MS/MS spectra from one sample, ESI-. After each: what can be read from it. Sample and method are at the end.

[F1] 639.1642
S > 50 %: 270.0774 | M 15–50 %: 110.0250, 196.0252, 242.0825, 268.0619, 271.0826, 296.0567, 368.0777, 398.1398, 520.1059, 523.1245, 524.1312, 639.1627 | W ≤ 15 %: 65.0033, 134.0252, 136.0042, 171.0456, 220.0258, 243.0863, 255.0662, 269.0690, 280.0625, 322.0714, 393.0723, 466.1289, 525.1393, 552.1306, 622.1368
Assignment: Losses from the precursor: NH3 to 622.1368. Low-mass fragments fit 110.0250 C5H4NO2-. Energy setting: 27.5.

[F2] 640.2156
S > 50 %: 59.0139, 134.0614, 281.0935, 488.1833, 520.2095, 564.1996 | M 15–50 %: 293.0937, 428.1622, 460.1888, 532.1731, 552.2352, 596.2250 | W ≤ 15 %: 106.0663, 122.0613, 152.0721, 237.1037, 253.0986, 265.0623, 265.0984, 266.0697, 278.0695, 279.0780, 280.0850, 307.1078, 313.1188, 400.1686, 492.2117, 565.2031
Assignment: Losses from the precursor: CO2 to 596.2250. Low-mass fragments fit 152.0721 C8H10NO2-, 122.0613 C7H8NO-, 106.0663 C7H8N-, 59.0139 C2H3O2-. Energy setting: 27.5.

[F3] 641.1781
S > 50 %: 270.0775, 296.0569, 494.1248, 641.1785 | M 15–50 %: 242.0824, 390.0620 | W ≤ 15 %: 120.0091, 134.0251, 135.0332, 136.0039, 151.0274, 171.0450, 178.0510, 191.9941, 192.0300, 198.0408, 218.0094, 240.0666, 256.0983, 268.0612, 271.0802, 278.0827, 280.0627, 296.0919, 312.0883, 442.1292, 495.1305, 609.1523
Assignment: Tentative formulas, best first: C34H29N2O11- 0.09. Energy setting: 27.5.

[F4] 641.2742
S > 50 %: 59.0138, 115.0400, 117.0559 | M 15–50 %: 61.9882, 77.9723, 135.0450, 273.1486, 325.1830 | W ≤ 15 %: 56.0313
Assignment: Low-mass fragments fit 117.0559 C5H9O3-, 115.0400 C5H7O3-, 59.0138 C2H3O2-. Energy setting: 27.5.

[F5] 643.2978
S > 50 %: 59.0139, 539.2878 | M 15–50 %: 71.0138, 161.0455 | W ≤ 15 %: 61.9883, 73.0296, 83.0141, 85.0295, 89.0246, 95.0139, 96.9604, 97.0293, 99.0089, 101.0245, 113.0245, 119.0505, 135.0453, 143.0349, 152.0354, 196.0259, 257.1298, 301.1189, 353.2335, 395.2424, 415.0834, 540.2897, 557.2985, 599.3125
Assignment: Tentative composition C31H47O14-. Energy setting: 27.5.
Fragment ions: m/z 557.2985 C28H45O11-; m/z 539.2878 C28H43O10-; m/z 353.2335 C20H33O5-; m/z 161.0455 C6H9O5-; m/z 143.0349 C6H7O4-; m/z 135.0453 C8H7O2-; m/z 119.0505 C8H7O-; m/z 113.0245 C5H5O3-; m/z 101.0245 C4H5O3-; m/z 89.0246 C3H5O3-; m/z 85.0295 C4H5O2-; m/z 83.0141 C4H3O2-; m/z 73.0296 C3H5O2-; m/z 71.0138 C3H3O2-; m/z 59.0139 C2H3O2-

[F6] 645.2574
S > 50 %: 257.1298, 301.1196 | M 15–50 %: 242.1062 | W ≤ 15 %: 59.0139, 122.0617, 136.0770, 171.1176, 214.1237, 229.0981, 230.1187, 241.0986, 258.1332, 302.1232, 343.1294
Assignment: Likely formula C34H38N4O9 ([M-H]-, ion C34H37N4O9-). Energy setting: 27.5.
Fragment ions: m/z 343.1294 C18H19N2O5-; m/z 301.1196 C16H17N2O4-; m/z 257.1298 C15H17N2O2-; m/z 242.1062 C14H14N2O2-•; m/z 241.0986 C14H13N2O2-; m/z 229.0981 C13H13N2O2-; m/z 214.1237 C14H16NO-; m/z 136.0770 C8H10NO-; m/z 122.0617 C7H8NO-; m/z 59.0139 C2H3O2-

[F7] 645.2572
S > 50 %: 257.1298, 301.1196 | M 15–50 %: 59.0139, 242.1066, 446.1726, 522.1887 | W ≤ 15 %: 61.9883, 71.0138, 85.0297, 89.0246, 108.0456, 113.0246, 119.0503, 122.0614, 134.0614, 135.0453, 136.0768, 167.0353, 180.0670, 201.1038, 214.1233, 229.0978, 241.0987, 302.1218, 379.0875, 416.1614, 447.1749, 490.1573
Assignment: Likely formula C34H38N4O9 ([M-H]-, ion C34H37N4O9-). Energy setting: 27.5.
Fragment ions: m/z 522.1887 C27H28N3O8-; m/z 446.1726 C25H24N3O5-; m/z 416.1614 C24H22N3O4-; m/z 301.1196 C16H17N2O4-; m/z 257.1298 C15H17N2O2-; m/z 242.1066 C14H14N2O2-•; m/z 241.0987 C14H13N2O2-; m/z 229.0978 C13H13N2O2-; m/z 214.1233 C14H16NO-; m/z 201.1038 C12H13N2O-; m/z 180.0670 C9H10NO3-; m/z 167.0353 C8H7O4-; m/z 136.0768 C8H10NO-; m/z 135.0453 C8H7O2-; m/z 134.0614 C8H8NO-; m/z 122.0614 C7H8NO-; m/z 119.0503 C8H7O-; m/z 113.0246 C5H5O3-; m/z 108.0456 C6H6NO-; m/z 89.0246 C3H5O3-; m/z 85.0297 C4H5O2-; m/z 71.0138 C3H3O2-; m/z 59.0139 C2H3O2-

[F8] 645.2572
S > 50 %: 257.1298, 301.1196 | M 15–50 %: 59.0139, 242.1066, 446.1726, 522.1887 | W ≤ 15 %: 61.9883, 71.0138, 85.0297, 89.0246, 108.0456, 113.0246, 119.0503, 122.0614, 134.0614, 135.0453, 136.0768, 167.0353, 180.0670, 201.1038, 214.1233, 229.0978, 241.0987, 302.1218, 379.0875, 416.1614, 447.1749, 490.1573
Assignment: Likely formula C34H38N4O9 ([M-H]-, ion C34H37N4O9-). Energy setting: 27.5.
Fragment ions: m/z 522.1887 C27H28N3O8-; m/z 446.1726 C25H24N3O5-; m/z 416.1614 C24H22N3O4-; m/z 301.1196 C16H17N2O4-; m/z 257.1298 C15H17N2O2-; m/z 242.1066 C14H14N2O2-•; m/z 241.0987 C14H13N2O2-; m/z 229.0978 C13H13N2O2-; m/z 214.1233 C14H16NO-; m/z 201.1038 C12H13N2O-; m/z 180.0670 C9H10NO3-; m/z 167.0353 C8H7O4-; m/z 136.0768 C8H10NO-; m/z 135.0453 C8H7O2-; m/z 134.0614 C8H8NO-; m/z 122.0614 C7H8NO-; m/z 119.0503 C8H7O-; m/z 113.0246 C5H5O3-; m/z 108.0456 C6H6NO-; m/z 89.0246 C3H5O3-; m/z 85.0297 C4H5O2-; m/z 71.0138 C3H3O2-; m/z 59.0139 C2H3O2-

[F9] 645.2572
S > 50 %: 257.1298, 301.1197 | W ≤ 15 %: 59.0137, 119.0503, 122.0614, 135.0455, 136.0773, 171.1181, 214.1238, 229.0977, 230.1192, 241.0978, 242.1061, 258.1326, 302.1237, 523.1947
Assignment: Likely formula C34H38N4O9 ([M-H]-, ion C34H37N4O9-). Energy setting: 27.5.
Fragment ions: m/z 301.1197 C16H17N2O4-; m/z 257.1298 C15H17N2O2-; m/z 242.1061 C14H14N2O2-•; m/z 241.0978 C14H13N2O2-; m/z 229.0977 C13H13N2O2-; m/z 214.1238 C14H16NO-; m/z 136.0773 C8H10NO-; m/z 122.0614 C7H8NO-; m/z 119.0503 C8H7O-; m/z 59.0137 C2H3O2-

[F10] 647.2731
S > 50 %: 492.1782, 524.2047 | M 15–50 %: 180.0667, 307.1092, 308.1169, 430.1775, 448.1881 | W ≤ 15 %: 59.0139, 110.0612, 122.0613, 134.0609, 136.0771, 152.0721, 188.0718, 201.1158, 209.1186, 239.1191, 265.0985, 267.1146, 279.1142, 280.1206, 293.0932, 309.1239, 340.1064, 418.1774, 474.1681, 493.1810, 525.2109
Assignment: Low-mass fragments fit 134.0609 C8H8NO-, 122.0613 C7H8NO-, 110.0612 C6H8NO-, 59.0139 C2H3O2-. Energy setting: 27.5.

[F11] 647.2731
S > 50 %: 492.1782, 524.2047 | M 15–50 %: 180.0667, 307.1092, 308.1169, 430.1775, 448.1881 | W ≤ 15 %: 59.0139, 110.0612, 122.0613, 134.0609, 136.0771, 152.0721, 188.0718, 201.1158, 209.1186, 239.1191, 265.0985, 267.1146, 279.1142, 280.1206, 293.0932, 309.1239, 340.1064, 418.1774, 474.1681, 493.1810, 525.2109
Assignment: Low-mass fragments fit 134.0609 C8H8NO-, 122.0613 C7H8NO-, 110.0612 C6H8NO-, 59.0139 C2H3O2-. Energy setting: 27.5.

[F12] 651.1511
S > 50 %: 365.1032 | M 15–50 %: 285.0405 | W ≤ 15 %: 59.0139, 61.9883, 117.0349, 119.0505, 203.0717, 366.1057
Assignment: Tentative composition C36H27O12-. Energy setting: 27.5.
Fragment ions: m/z 365.1032 C21H17O6-; m/z 285.0405 C15H9O6-; m/z 119.0505 C8H7O-; m/z 117.0349 C8H5O-; m/z 59.0139 C2H3O2-

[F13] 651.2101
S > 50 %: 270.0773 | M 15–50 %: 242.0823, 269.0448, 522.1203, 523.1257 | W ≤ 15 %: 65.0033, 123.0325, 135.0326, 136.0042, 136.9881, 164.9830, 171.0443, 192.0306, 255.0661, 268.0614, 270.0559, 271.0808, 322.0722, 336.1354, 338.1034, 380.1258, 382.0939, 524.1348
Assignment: Tentative formulas, best first: C35H31N4O9- 0.10. Energy setting: 27.5.

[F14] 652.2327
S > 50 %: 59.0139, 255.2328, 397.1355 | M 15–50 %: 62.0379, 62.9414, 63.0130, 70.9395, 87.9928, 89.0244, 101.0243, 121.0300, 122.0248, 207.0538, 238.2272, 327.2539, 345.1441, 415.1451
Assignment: Low-mass fragments fit 101.0243 C4H5O3-, 89.0244 C3H5O3-, 59.0139 C2H3O2-. Commonly read as 89.0244 (lactate), though other structures fit. Energy setting: 27.5.

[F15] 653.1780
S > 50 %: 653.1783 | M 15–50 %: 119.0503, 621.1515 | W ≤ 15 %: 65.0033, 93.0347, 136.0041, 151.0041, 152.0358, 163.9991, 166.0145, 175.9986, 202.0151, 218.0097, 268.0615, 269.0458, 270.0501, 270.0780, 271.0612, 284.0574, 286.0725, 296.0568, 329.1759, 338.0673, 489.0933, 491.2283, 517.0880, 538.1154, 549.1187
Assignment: Losses from the precursor: CH4O to 621.1515. Low-mass fragments fit 93.0347 C6H5O-. Tentative formulas, best first: C35H29N2O11- 0.35. Energy setting: 27.5.

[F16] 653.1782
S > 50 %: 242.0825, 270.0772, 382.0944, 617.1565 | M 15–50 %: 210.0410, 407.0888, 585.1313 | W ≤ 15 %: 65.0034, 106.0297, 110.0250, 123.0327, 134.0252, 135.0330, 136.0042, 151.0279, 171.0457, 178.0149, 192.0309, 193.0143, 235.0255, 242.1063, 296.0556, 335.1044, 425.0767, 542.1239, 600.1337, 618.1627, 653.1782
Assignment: Losses from the precursor: 2 H2O to 617.1565. Low-mass fragments fit 110.0250 C5H4NO2-. Tentative formulas, best first: C35H29N2O11- 0.33. Energy setting: 27.5.

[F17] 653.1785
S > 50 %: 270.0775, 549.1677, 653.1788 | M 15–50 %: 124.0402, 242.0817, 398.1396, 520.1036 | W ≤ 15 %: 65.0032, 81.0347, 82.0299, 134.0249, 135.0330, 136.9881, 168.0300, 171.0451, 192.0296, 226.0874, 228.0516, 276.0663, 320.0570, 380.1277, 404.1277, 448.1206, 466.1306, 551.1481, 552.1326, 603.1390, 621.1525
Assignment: Losses from the precursor: CH4O to 621.1525. Low-mass fragments fit 124.0402 C6H6NO2-, 82.0299 C4H4NO-, 81.0347 C5H5O-. Tentative formulas, best first: C35H29N2O11- 0.16. Energy setting: 27.5.

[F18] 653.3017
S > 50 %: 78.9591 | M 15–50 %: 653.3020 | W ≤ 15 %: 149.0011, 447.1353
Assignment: Tentative composition C33H51O9P2-. Energy setting: 27.5.
Fragment ions: m/z 653.3020 C33H51O9P2- (precursor); m/z 447.1353 C19H29O8P2-; m/z 149.0011 C4H6O4P-; m/z 78.9591 O3P-

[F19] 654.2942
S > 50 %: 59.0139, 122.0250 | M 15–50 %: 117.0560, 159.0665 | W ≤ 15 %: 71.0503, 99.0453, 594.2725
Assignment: Low-mass fragments fit 159.0665 C7H11O4-, 117.0560 C5H9O3-, 59.0139 C2H3O2-. Tentative formulas, best first: C35H44NO11- 0.18. Energy setting: 27.5.

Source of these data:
Study organism: Scutellaria barbata
MS platform: Q Exactive
Study: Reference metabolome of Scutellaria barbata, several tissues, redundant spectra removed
